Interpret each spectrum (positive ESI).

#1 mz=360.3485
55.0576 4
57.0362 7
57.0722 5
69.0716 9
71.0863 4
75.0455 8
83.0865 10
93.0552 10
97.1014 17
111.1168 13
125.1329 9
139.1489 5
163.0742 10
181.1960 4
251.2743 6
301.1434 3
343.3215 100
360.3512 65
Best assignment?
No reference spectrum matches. Candidate ion formulas, none certain: C21H46NO3+ (score 0.85, explains 64%). Under C21H46NO3+: fragments: 343.3215 C21H43O3+, 251.2743 C18H35+, 139.1489 C10H19+, 125.1329 C9H17+, 111.1168 C8H15+, 97.1014 C7H13+, 93.0552 C3H9O3+, 83.0865 C6H11+, 71.0863 C5H11+. Neutral losses: NH3 to 343.3215. Retention 210 s.

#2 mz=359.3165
81.0708 4 C6H9+
95.0871 4
97.0975 4
109.1033 4
267.2704 19
285.2787 6 C18H37O2+
298.9384 3
301.1402 14
341.3047 100 C21H41O3+
342.0980 23
359.3180 35 C21H43O4+ (precursor)
Best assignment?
Tentatively the lipid MG 18:0 (C21H42O4, [M+H]+). A better scan would help confirm this. (p = 0.67). Retention 219 s.

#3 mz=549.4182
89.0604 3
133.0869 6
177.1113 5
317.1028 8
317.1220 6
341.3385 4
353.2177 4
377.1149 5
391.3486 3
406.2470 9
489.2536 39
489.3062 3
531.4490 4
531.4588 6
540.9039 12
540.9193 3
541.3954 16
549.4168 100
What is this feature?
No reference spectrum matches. No confident formula. Fragments with one fitting formula: 133.0869 C6H13O3+, 89.0604 C4H9O2+. Often a marker: 133.0869 (polyethylene glycol unit); isomers are possible. Retention 221 s.

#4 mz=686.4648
149.0228 35 C8H5O3+
167.0340 7 C8H7O4+
205.0844 9
261.1497 3
279.1581 39 C16H23O4+
391.2856 100 C24H39O4+
408.3128 5 C24H42NO4+
686.4733 18
Identity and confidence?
Best ion formula, uncertain: C40H64NO8+. This ion alone may not settle the call. (p = 0.76). Retention 223 s.

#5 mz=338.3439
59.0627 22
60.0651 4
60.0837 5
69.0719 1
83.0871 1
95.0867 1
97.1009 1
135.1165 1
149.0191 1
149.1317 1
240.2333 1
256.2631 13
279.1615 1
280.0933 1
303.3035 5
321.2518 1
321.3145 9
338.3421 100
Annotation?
Composition C22H44NO+; not identified further. Retention 226 s.

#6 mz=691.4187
301.1402 32 C16H22NaO4+
413.2672 100
691.4176 35 C40H60NaO8+ (precursor)
What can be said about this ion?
Best ion formula, uncertain: C40H60NaO8+. A better scan would help confirm this. (p = 0.82). Retention 232 s.

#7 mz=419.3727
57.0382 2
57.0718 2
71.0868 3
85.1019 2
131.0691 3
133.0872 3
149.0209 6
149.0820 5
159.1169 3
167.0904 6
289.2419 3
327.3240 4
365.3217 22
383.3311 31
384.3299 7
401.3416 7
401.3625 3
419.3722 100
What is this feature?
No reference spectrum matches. No confident formula. Neutral losses: H2O to 401.3625. Fragments with one fitting formula: 159.1169 C12H15+, 85.1019 C6H13+. Retention 235 s.

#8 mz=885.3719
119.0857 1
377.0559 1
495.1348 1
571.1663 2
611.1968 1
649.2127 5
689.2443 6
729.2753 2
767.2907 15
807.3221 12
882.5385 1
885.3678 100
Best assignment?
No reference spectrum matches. No confident formula. Neutral losses: C6H6 to 807.3221. Fragments with one fitting formula: 119.0857 C9H11+. Retention 238 s.

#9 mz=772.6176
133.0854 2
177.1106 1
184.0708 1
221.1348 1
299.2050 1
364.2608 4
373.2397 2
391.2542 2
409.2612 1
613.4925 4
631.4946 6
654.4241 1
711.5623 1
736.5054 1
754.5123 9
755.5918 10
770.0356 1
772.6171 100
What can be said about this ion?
[M+NH4]+ of C40H82O12; a weak lead is CCCCCCCCCCCCCCCCCCOCCOCCOCCOCCOCCOCCOCCOCCOCCOCCOCCO or something close to it. Retention 240 s.

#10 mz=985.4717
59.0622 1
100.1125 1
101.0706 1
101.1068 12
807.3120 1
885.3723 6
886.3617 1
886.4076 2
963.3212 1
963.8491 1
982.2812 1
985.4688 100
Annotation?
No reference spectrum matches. No confident formula. Fragments with one fitting formula: 101.1068 C5H13N2+, 101.0706 C4H9N2O+. Retention 241 s.

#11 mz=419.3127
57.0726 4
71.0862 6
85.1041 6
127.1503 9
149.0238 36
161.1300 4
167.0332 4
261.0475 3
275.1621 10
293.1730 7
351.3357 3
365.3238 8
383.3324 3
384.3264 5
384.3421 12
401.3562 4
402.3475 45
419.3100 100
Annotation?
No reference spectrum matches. No confident formula. Fragments with one fitting formula: 71.0862 C5H11+. Retention 256 s.

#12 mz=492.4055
101.1070 5
102.1283 100
123.1164 5 C9H15+
149.0239 3
251.0480 4
307.1120 7
353.3288 6
363.1776 21
391.2884 3
418.3694 6 C27H48NO2+
419.2403 12
419.3759 30 C27H49NO2+•
475.3027 26
492.4065 70 C30H54NO4+ (precursor)
Identity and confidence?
Best ion formula, uncertain: C30H54NO4+. This spectrum alone may not be enough to confirm it. (p = 0.61). Retention 257 s.

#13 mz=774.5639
184.0737 19 C5H15NO4P+
756.5582 63 C42H79NO8P+
774.5662 100 C42H81NO9P+ (precursor)
Which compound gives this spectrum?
Tentatively the lipid PC 34:2;O (C42H80NO9P, [M+H]+). A better scan would help confirm this. (p = 0.70). Retention 257 s.

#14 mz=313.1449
91.0549 74 C7H7+
121.0275 3
149.0225 100 C8H5O3+
205.0847 26 C12H13O3+
313.1416 37 C19H21O4+ (precursor)
Best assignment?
[M+H]+ of C19H20O4; probably Benzyl butyl phthalate, CCCCOC(=O)c1ccccc1C(=O)OCc1ccccc1 or a near isomer. (p = 0.81). Retention 260 s.
Ranked candidates for C19H20O4 [M+H]+: Benzyl butyl phthalate, CCCCOC(=O)c1ccccc1C(=O)OCc1ccccc1 (0.45); something else (0.55)

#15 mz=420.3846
149.0240 3
159.1162 5 C12H15+
367.3369 54 C27H43+
385.3478 100 C27H45O+
402.3773 6
403.3590 15 C27H47O2+
420.3852 23 C27H50NO2+ (precursor)
Identity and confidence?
[M+NH4]+ of C27H46O2; a weak lead is CC(C)CCCC(C)C1CCC2C3CC4OC45CC(O)CCC5(C)C3CCC12C or something close to it. Class: Steroids and steroid derivatives. (p = 0.63). Retention 263 s.
Ranked candidates for C27H46O2 [M+NH4]+: 7alpha-Hydroxycholesterol, CC(C)CCCC(C)C1CCC2C3C(O)C=C4CC(O)CCC4(C)C3CCC12C (0.30); CC(C)CCCC(C)C1CCC2C3CC4OC45CC(O)CCC5(C)C3CCC12C (0.16); 5Alpha-Cholestan-3Beta-Ol-6-One, CC(C)CCCC(C)C1CCC2C3CC(=O)C4CC(O)CCC4(C)C3CCC12C (0.15); 4beta-hydroxy-cholesterol (LMST01010014), CC(C)CCCC(C)C1CCC2C3CC=C4C(O)C(O)CCC4(C)C3CCC12C (0.08); astropectenol D, CC(C)CCCC(C)C1CCC2C3=CCC4CC(O)CCC4(C)C3(O)CCC21C (0.03); something else (0.28)

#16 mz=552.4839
89.0597 2
133.0833 3
149.0253 2
264.2678 2 C18H34N+
283.1719 2
301.1421 1
313.2751 4
341.3462 2
413.3728 1
476.2248 10
494.2500 4
517.3423 2
517.3867 3
517.4674 2
534.4899 1
534.5029 1
535.4586 33 C30H63O7+
552.4874 100 C30H66NO7+ (precursor)
What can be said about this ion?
Likely formula C30H62O7 ([M+NH4]+, ion C30H66NO7+). A better scan would help confirm this. (p = 0.88). Retention 266 s.
Ranked candidates for C30H62O7 [M+NH4]+: CCCCCCCCCCCCCCCCCCOCCOCCOCCOCCOCCOCCO (0.44); something else (0.56)

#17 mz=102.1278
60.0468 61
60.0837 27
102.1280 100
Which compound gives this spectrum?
Best ion formula, uncertain: C6H16N+. Retention 268 s.

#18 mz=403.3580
59.0649 5
125.1054 6
133.1021 4 C10H13+
145.0984 8
147.1100 4
149.1252 5
159.1096 5
187.1459 5
219.2074 8
255.2200 4
320.2020 4
354.3529 10
367.3388 47
368.3191 4
385.3452 78 C27H45O+
386.3285 8
386.3618 5
403.3560 100 C27H47O2+ (precursor)
What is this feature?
Likely formula C27H46O2 ([M+H]+, ion C27H47O2+). Class: Steroids and steroid derivatives. A better scan would help confirm this. (p = 0.84). Retention 268 s.
Ranked candidates: Cholestane-3,5,6-triol, CC(C)CCCC(C)C1CCC2C3CC(O)C4(O)CC(O)CCC4(C)C3CCC12C as [M+H-H2O]+ (0.12); CC(C)CCCC(C)C1C(O)CC2C3CC4OC45CCCCC5(C)C3CCC21C as [M+H]+ (0.10); 20S-Hydroxycholesterol, CC(C)CCCC(C)(O)C1CCC2C3CC=C4CC(O)CCC4(C)C3CCC21C as [M+H]+ (0.08); CC(C)CCCC(C)C1CCC2C3CC4OC45CC(O)CCC5(C)C3CCC12C as [M+H]+ (0.07); something else (0.63)

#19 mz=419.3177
57.0742 4
71.0865 9 C5H11+
85.1032 6
127.1470 8
149.0227 59 C8H5O3+
167.0339 4 C8H7O4+
275.1637 11 C17H23O3+
293.1729 10 C17H25O4+
360.3171 3
360.3300 2
401.3683 2
419.3153 100 C26H43O4+ (precursor)
Which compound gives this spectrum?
Best ion formula, uncertain: C26H43O4+. This ion alone may not settle the call. (p = 0.63). Retention 269 s.

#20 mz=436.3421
113.1341 3
127.1482 3 C9H19+
149.0230 48 C8H5O3+
167.0339 13 C8H7O4+
261.0465 8
279.1466 4
279.1681 5
293.1814 4
374.2725 3
376.2953 7 C24H40O3+•
377.1208 4
377.1388 3
391.2829 48 C24H39O4+
395.1003 6
419.3112 28
419.3625 6
419.3959 8
436.3416 100 C26H46NO4+ (precursor)
Identity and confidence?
Likely formula C26H42O4 ([M+NH4]+, ion C26H46NO4+). A better scan would help confirm this. (p = 0.88). Retention 272 s.

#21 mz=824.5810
184.0723 13 C5H15NO4P+
551.5009 2
641.5168 3
765.5107 4 C43H74O9P+
806.5691 58 C46H81NO8P+
824.5748 100 C46H83NO9P+ (precursor)
Annotation?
Best ion formula, uncertain: C46H83NO9P+. (p = 0.59). Retention 274 s.

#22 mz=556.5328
283.2635 28 C18H35O2+
371.2314 3
496.2627 1
539.4733 1
556.5300 100 C34H70NO4+ (precursor)
What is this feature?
Best ion formula, uncertain: C34H70NO4+. A better scan would help confirm this. (p = 0.67). Retention 276 s.

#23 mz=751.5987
184.0728 3 C5H15NO4P+
256.2635 4 C16H34NO+
568.5310 17 C35H70NO4+
692.5236 18 C37H75NO8P+
751.5977 100 C40H84N2O8P+ (precursor)
What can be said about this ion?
Tentatively the lipid SM 35:0;O4 (C40H83N2O8P, [M+H]+). (p = 0.57). Retention 279 s.

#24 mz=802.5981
184.0729 10 C5H15NO4P+
413.2682 1
617.5166 5
643.5241 3 C41H72O3P+
661.4885 1
742.4803 1
766.5323 1
784.4836 1
784.5879 21 C44H83NO8P+
785.5744 1
802.5959 100 C44H85NO9P+ (precursor)
Identity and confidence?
Best ion formula, uncertain: C44H85NO9P+. (p = 0.63). Retention 280 s.

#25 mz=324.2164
59.0626 3
86.0961 9 C5H12N+
97.0697 3
149.0242 56 C8H5O3+
150.1091 3
175.1388 3
180.1170 5
181.0629 6
205.0880 21
223.1030 4
223.1213 6 C12H17NO3+•
223.1473 5 C17H19+
238.1588 4 C17H20N+
241.1461 9 C16H19NO+•
242.2472 6
279.1600 46 C16H23O4+
307.2209 8
324.2191 100 C18H30NO4+ (precursor)
What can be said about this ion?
Best ion formula, uncertain: C18H30NO4+. A better scan would help confirm this. (p = 0.88). Retention 281 s.
Ranked candidates for C18H26O4 [M+NH4]+: Dipentyl phthalate, CCCCCOC(=O)c1ccccc1C(=O)OCCCCC (0.07); 1-O-butyl 4-O-hexyl benzene-1,4-dicarboxylate, CCCCCCOC(=O)c1ccc(C(=O)OCCCC)cc1 (0.04); something else (0.89)

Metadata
Organism: Mus musculus
Method: QTOF positive mode
Genotype: wild type
Treatment: palmitate + oleate
Material: macrophages
Data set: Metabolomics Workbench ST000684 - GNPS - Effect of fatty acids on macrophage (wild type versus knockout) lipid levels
